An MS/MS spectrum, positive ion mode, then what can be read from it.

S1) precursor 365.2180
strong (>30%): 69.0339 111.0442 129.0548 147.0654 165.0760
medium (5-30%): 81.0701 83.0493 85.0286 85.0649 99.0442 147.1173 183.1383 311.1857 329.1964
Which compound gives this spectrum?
Precursor loses 2 H2O to 329.1964, 3 H2O to 311.1857. Tentative formulas, best first: C17H33O8+ 0.73. Top candidate: [M+H]+ of C17H32O8. Assuming C17H33O8+: fragments: 329.1964 C17H29O6+, 311.1857 C17H27O5+, 183.1383 C11H19O2+, 165.0760 C6H13O5+, 147.1173 C11H15+, 147.0654 C6H11O4+, 129.0548 C6H9O3+, 111.0442 C6H7O2+, 99.0442 C5H7O2+, 85.0649 C5H9O+, 85.0286 C4H5O2+, 83.0493 C5H7O+, 81.0701 C6H9+, 69.0339 C4H5O+. Observed at 6.9 min.

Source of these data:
Mass spectrometer: Q Exactive
Method: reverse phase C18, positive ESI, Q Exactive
Material: Pickles
Extract: methanol-water 1:1
Dataset: Burger ingredients common human diet
Repository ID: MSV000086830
